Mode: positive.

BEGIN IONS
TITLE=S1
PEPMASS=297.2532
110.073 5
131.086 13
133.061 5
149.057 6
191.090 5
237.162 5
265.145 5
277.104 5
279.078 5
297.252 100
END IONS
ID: No formula scored well. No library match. It comes off at 4.8 min.

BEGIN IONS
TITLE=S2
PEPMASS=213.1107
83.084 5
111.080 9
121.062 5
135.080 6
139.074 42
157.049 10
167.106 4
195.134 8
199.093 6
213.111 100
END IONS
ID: Tentative composition C11H17O4+. A better scan would help confirm this. It comes off at 4.8 min.
Peak assignments: 213.111 = precursor | 167.106 = C10H15O2+ (CH2O2 lost) | 157.049 = C7H9O4+ (C4H8 lost) | 139.074 = C8H11O2+ (C3H6O2 lost) | 135.080 = C9H11O+ (C2H6O3 lost) | 111.080 = C7H11O+ | 83.084 = C6H11+

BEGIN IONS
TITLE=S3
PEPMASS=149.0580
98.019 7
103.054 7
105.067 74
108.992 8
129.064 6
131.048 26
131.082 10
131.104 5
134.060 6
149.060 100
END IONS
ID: Ion C9H9O2+, likely [M+H]+ of C9H8O2; structure open. It comes off at 4.7 min.

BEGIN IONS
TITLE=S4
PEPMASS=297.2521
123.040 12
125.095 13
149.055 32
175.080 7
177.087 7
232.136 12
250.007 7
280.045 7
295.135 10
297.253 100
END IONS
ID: Low-mass fragments fit 125.095 C8H13O+. No formula scored well. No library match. It comes off at 4.8 min.

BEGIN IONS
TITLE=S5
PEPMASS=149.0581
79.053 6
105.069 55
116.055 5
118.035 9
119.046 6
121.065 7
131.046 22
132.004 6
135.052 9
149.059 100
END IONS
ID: Mass differences fit CO2 to 105.069. Low-mass fragments fit 105.069 C8H9+, 79.053 C6H7+. No formula scored well. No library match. It comes off at 4.7 min.

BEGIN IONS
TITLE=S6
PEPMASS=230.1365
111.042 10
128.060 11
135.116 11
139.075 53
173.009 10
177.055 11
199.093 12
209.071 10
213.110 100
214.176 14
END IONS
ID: Mass differences fit NH3 to 213.110, CH5N to 199.093. Low-mass fragments fit 139.075 C8H11O2+. No formula scored well. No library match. It comes off at 4.8 min.

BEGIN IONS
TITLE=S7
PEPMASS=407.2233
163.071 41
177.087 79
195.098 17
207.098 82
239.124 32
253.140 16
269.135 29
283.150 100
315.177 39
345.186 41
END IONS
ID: Tentative composition C15H31N6O7+. It comes off at 4.8 min.
Chance of each structure for C15H30N6O7 [M+H]+: COCOCN(COC)c1nc(N(CO)COC)nc(N(COC)COC)n1: 0.26 | something else: 0.74
Peak assignments: 345.186 = C13H25N6O5+ (C2H6O2 lost) | 283.150 = C13H21N3O4+• | 253.140 = C12H19N3O3+• | 239.124 = C11H17N3O3+• | 207.098 = C8H11N6O+ | 195.098 = C7H11N6O+ | 177.087 = C7H9N6+

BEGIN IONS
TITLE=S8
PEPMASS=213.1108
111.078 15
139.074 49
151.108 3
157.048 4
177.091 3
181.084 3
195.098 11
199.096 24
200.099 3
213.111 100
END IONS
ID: Tentative composition C11H17O4+. A better scan would help confirm this. It comes off at 4.7 min.
Peak assignments: 213.111 = precursor | 181.084 = C10H13O3+ (CH4O lost) | 157.048 = C7H9O4+ (C4H8 lost) | 139.074 = C8H11O2+ (C3H6O2 lost)

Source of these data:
Species named by the depositors: Sediment community
Mass spectrometer: maXis
Material: sediment extract
Extract: ethyl acetate
Method: maXis
Title: Standards and Controls Relating to Belizean Sediment Metabolome Analysis
Keywords: Sediment metabolome
